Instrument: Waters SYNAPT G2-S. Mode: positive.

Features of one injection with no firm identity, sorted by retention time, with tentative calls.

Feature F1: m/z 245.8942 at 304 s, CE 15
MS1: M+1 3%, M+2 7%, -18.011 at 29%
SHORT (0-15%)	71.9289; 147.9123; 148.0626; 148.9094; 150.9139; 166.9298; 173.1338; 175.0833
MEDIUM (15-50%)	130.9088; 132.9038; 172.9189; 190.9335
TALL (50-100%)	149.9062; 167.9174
Likely inorganic or metal-containing ion.

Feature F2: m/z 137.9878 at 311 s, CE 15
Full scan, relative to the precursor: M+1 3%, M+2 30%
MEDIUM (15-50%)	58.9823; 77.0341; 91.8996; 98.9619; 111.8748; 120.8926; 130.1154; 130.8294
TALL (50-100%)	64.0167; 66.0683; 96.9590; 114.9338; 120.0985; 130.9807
Likely inorganic or metal-containing ion. A better scan would help confirm this.

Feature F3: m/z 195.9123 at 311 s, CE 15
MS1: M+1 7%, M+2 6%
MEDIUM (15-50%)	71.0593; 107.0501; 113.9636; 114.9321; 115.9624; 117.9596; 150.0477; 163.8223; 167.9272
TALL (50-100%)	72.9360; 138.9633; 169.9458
Likely inorganic or metal-containing ion. A better scan would help confirm this.

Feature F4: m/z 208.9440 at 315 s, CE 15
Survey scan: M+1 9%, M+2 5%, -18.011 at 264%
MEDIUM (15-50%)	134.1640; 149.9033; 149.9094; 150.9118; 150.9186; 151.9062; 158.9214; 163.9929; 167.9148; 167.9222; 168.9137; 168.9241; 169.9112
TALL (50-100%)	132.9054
Likely inorganic or metal-containing ion. A better scan would help confirm this.

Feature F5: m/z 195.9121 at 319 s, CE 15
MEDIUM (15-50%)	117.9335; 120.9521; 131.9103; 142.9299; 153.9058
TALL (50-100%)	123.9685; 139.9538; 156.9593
Likely inorganic or metal-containing ion. A better scan would help confirm this.

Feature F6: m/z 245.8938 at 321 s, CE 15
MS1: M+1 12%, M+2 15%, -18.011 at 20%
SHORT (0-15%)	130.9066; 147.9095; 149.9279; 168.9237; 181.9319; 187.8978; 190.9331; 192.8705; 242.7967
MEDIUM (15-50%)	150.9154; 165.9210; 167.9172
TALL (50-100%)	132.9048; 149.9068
Likely inorganic or metal-containing ion.

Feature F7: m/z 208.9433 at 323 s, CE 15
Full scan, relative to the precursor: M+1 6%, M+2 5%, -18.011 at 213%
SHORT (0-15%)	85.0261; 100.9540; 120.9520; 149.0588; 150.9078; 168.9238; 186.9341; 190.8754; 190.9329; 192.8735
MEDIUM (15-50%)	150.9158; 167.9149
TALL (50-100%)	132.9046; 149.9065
Likely inorganic or metal-containing ion.

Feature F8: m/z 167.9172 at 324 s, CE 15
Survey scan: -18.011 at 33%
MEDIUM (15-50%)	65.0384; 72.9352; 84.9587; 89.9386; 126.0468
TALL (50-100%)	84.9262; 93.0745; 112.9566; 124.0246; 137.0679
Likely inorganic or metal-containing ion. A better scan would help confirm this.

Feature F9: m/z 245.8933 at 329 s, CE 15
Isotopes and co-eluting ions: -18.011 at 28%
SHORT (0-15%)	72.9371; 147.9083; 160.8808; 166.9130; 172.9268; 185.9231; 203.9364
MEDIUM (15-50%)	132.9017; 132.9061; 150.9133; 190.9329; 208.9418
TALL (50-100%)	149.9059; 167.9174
Likely inorganic or metal-containing ion.

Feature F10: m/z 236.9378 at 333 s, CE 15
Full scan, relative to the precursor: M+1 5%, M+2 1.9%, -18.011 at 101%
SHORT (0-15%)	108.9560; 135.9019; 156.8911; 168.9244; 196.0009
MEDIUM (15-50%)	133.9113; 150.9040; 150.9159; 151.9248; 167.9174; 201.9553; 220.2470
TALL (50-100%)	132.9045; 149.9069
Likely inorganic or metal-containing ion.

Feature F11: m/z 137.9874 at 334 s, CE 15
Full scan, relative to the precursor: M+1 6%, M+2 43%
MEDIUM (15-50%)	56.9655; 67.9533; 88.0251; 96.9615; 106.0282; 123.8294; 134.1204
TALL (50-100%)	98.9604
Likely inorganic or metal-containing ion. A better scan would help confirm this.

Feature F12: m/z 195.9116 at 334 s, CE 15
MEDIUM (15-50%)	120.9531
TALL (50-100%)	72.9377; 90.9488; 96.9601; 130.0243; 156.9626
Likely inorganic or metal-containing ion. A better scan would help confirm this.

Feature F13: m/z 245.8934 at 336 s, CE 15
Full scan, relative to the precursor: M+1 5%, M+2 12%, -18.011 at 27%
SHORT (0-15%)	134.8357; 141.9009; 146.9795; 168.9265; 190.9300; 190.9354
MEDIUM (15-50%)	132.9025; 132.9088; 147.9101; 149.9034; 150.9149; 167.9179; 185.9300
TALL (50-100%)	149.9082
Likely inorganic or metal-containing ion.

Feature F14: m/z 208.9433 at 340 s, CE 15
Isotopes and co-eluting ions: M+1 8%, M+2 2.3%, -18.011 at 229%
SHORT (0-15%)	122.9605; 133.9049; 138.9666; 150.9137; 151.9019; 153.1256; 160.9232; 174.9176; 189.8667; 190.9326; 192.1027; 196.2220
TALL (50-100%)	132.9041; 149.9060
Likely inorganic or metal-containing ion.

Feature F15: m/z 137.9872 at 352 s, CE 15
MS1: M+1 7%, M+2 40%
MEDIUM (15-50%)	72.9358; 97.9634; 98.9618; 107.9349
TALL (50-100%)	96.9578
Likely inorganic or metal-containing ion. A better scan would help confirm this.

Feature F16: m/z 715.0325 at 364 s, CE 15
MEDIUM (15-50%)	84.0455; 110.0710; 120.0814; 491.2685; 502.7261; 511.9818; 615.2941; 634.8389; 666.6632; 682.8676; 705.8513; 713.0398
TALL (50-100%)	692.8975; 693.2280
Likely multiply charged ion. Another ion of the same compound would help confirm this. The spectrum may be mixed.

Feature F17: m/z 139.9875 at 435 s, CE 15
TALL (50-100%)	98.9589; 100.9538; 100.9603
Likely inorganic or metal-containing ion. A better scan would help confirm this. The spectrum may be mixed.

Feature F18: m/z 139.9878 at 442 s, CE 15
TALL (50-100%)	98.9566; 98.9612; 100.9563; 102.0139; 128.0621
Likely inorganic or metal-containing ion. A better scan would help confirm this. The spectrum may be mixed.

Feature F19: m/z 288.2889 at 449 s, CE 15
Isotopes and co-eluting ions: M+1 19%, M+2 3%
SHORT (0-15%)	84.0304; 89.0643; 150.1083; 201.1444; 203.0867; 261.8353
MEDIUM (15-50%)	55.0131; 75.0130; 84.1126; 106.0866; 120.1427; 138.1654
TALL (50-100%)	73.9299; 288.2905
Ion formula probably C17H38NO2+. Some main peaks are unassigned, so the spectrum may be mixed.

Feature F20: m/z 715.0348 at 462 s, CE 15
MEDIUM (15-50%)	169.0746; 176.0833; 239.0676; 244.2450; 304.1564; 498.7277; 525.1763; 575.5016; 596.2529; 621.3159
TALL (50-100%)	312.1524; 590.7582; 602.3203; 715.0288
No confident formula. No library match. The spectrum may be mixed.

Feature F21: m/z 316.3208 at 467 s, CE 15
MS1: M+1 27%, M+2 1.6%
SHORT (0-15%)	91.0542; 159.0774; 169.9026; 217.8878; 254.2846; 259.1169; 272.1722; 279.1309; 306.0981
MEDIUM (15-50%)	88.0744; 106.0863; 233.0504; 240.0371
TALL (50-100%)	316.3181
No confident formula. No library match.

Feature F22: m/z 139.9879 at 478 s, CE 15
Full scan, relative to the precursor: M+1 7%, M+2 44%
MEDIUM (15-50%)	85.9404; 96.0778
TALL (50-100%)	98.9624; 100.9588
Likely inorganic or metal-containing ion. A better scan would help confirm this.

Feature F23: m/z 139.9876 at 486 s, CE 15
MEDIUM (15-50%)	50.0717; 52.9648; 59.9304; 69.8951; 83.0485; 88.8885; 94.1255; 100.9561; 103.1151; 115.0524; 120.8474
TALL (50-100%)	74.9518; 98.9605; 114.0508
Likely inorganic or metal-containing ion. A better scan would help confirm this. The spectrum may be mixed.

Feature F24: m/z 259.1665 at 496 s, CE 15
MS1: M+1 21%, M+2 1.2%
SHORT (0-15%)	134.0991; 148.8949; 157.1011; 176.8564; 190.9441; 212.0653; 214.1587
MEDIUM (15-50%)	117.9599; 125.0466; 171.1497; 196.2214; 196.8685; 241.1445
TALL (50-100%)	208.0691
No confident formula. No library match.

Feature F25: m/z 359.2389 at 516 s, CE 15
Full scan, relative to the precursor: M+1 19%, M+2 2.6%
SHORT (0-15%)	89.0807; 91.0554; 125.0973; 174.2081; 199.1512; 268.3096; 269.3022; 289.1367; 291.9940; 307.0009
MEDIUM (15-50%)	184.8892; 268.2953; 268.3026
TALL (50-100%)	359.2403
Ion formula probably C17H36NaO6+. Another ion of the same compound would help confirm this.

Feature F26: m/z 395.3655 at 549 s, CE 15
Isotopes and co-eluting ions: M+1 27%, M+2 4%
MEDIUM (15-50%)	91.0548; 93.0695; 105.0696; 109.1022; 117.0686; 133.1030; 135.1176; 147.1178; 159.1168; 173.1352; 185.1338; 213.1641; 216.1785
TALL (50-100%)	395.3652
No confident formula. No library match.

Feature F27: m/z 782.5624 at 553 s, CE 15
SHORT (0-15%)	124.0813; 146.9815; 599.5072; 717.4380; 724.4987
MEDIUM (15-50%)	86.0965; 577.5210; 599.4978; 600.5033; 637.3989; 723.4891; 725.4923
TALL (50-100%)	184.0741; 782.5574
Mass differences fit C3H9N to 723.4891. No confident formula. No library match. The spectrum may be mixed.

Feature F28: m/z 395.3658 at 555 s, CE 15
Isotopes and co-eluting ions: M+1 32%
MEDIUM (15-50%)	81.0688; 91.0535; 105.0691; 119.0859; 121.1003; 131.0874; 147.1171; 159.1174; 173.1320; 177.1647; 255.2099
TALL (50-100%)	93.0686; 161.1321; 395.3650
Ion formula probably C29H47+.
Chance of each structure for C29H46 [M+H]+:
0.18 CCC(C=CC(C)C1CCC2C3CC=C4C=CCCC4(C)C3CCC12C)C(C)C
0.14 CC=C(CCC(C)C1CCC2C3CC=C4C=CCCC4(C)C3CCC12C)C(C)C
0.10 CCC(C=CC(C)C1CCC2C3CC=C4CC=CCC4(C)C3CCC12C)C(C)C
0.58 something else
Peaks:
m/z 395.3650 precursor
m/z 255.2099 C19H27+
m/z 177.1647 C13H21+
m/z 173.1320 C13H17+
m/z 161.1321 C12H17+
m/z 159.1174 C12H15+
m/z 147.1171 C11H15+
m/z 121.1003 C9H13+
m/z 119.0859 C9H11+
m/z 105.0691 C8H9+
m/z 91.0535 C7H7+

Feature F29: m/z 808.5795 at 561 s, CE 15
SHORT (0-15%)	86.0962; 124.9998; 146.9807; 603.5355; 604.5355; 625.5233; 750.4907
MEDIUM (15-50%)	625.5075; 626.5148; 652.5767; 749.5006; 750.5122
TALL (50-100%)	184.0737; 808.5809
Ion formula probably C44H84NNaO8P+. Likely class: Glycerophospholipids. The spectrum may be mixed.
Peaks:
m/z 808.5809 precursor
m/z 625.5233 C41H69O4+
m/z 86.0962 C5H12N+
